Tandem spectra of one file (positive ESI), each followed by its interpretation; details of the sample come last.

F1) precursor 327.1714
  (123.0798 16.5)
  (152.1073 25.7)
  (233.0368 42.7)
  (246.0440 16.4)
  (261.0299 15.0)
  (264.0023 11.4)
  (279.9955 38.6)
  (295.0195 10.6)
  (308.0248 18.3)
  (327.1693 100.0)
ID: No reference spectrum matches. No formula scored well. By mass alone: 152.1073 C9H14NO+. Retention 1.8 min.

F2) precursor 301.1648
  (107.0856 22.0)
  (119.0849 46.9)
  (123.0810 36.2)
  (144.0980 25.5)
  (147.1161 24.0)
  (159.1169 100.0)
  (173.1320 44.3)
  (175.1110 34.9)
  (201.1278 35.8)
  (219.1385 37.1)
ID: Fragments: 159.1169 C12H15+, 119.0849 C9H11+. Ion formula probably C15H25O6+. (p = 0.79). Retention 3.1 min.

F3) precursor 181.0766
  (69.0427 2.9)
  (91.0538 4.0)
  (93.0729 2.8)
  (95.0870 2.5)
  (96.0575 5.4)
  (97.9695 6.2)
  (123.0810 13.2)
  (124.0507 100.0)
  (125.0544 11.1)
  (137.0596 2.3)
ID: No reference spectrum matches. No formula scored well. Retention 1.1 min.

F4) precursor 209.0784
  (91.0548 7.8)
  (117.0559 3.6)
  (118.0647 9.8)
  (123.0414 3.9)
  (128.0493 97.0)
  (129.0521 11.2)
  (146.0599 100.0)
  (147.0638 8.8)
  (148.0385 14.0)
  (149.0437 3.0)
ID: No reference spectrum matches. No formula scored well. By mass alone: 128.0493 C9H6N+. Retention 0.8 min.

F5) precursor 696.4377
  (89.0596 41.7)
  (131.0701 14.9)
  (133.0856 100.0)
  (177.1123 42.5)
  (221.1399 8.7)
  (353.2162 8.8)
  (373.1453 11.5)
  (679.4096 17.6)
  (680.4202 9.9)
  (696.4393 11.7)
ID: Likely HO-PEG15-OH, OCCOCCOCCOCCOCCOCCOCCOCCOCCOCCOCCOCCOCCOCCOCCO (C30H62O16, [M+NH4]+). Class: Organooxygen compounds. (p = 0.85). Retention 4.1 min.
Ranked candidates for C30H62O16 [M+NH4]+: HO-PEG15-OH, OCCOCCOCCOCCOCCOCCOCCOCCOCCOCCOCCOCCOCCOCCOCCO, p=0.85; something else, p=0.15

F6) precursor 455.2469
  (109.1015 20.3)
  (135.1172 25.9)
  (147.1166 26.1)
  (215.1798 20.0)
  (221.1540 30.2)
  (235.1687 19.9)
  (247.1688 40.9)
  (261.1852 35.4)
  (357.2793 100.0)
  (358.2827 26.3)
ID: Likely CC(CCC(=O)O)C1CCC2C3CCC4CC(OS(=O)(=O)O)CCC4(C)C3CC(O)C12C or a close isomer (C24H40O7S, [M+H-H2O]+). Class: Steroids and steroid derivatives. (p = 0.79). Retention 5.4 min.
Ranked candidates for C24H40O7S [M+H-H2O]+: CC(CCC(=O)O)C1CCC2C3CCC4CC(OS(=O)(=O)O)CCC4(C)C3CC(O)C12C, p=0.18; deoxycholic acid sulfate, CC(CCC(=O)OS(=O)(=O)O)C1CCC2C3C(O)CC4CCCCC4(C)C3CC(O)C12C, p=0.03; something else, p=0.79

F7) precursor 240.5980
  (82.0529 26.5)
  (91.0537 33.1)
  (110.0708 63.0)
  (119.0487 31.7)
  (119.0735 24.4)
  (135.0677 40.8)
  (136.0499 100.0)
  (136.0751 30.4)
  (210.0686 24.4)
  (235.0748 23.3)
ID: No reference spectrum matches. No formula scored well. Retention 0.9 min.

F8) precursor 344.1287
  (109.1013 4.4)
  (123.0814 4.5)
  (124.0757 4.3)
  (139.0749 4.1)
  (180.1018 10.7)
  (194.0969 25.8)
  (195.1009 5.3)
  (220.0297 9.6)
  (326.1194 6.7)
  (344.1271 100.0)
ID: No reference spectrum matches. Ranked ion formulas (unconfirmed): C15H24ClN3O2P+ 0.16. Precursor loses H2O to 326.1194. By mass alone: 124.0757 C7H10NO+, 109.1013 C8H13+. Retention 5.0 min.

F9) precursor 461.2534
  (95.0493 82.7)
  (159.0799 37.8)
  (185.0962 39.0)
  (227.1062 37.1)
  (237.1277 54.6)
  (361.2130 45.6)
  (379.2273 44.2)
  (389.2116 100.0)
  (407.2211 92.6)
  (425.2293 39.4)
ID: Likely formula C26H36O7 ([M+H]+, ion C26H37O7+). (p = 0.90). Retention 5.2 min.
Ranked candidates for C26H36O7 [M+H]+: Tridesacetoxykhivorin, CC1(C)C(O)CC(O)C2(C)C1CC(O)C1(C)C2CCC2(C)C(c3ccoc3)OC(=O)C3OC321, p=0.15; CC1(C)C(O)CC(O)C2(C)C1CC(=O)C1(C)C2CCC2(C)C(c3ccoc3)OC(=O)CC21O, p=0.05; something else, p=0.80

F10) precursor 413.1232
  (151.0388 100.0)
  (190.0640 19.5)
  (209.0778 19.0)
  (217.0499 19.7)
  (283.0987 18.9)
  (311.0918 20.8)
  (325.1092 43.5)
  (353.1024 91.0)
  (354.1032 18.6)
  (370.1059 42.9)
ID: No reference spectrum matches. No formula scored well. Precursor loses C2H4O2 to 353.1024. By mass alone: 151.0388 C8H7O3+. Retention 4.2 min.

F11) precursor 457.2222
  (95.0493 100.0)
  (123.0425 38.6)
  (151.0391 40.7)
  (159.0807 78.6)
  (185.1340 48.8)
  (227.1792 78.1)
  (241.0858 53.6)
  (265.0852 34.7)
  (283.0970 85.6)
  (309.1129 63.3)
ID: Main product ions: 309.1129 C19H17O4+, 283.0970 C17H15O4+, 241.0858 C15H13O3+, 227.1792 C17H23+, 159.0807 C11H11O+, 95.0493 C6H7O+. Ion formula probably C26H33O7+. (p = 0.75). Retention 4.9 min.
Ranked candidates for C26H32O7 [M+H]+: CC(=O)OC1C(c2ccc(=O)oc2)C2(C)CCC3C(CCC4CC(O)CCC43C=O)C23OC13, p=0.12; something else, p=0.88

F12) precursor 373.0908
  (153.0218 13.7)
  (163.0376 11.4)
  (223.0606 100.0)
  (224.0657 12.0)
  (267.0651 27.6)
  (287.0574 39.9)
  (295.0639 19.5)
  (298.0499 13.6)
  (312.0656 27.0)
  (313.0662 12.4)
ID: Ion formula probably C19H17O8+. Another ion of the same compound would help confirm this. Retention 2.9 min.

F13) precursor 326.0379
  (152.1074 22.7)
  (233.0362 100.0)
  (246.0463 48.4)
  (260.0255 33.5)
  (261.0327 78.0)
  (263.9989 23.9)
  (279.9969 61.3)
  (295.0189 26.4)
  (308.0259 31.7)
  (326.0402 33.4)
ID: Likely Urothion, CSc1c(C(O)CO)sc2nc3nc(N)[nH]c(=O)c3nc12 (C11H11N5O3S2, [M+H]+). Class: Pteridines and derivatives. (p = 0.74). Retention 1.8 min.
Ranked candidates for C11H11N5O3S2 [M+H]+: Urothion, CSc1c(C(O)CO)sc2nc3nc(N)[nH]c(=O)c3nc12, p=0.74; something else, p=0.26

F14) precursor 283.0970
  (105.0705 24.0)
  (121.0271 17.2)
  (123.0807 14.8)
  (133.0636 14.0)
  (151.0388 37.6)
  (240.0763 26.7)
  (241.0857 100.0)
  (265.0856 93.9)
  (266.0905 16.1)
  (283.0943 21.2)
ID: Likely formula C17H14O4 ([M+H]+, ion C17H15O4+). (p = 0.80). Retention 4.3 min.

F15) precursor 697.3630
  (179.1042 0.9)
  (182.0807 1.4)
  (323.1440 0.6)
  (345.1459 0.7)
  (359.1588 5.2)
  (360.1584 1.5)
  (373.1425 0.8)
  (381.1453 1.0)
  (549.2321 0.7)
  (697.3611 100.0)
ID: Ion formula probably C30H58NaO16+. Another ion of the same compound would help confirm this. Retention 4.0 min.

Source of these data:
Organism listed for the study: Homo sapiens
MS platform: maXis
Preparation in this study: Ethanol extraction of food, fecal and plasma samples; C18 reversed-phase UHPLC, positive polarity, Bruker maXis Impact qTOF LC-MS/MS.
Run details: method: C18 RP-UHPLC, positive polarity, Bruker maXis Impact; extract: ethanol
Data set: CIAO C18-LC-MS/MS Positive Polarity
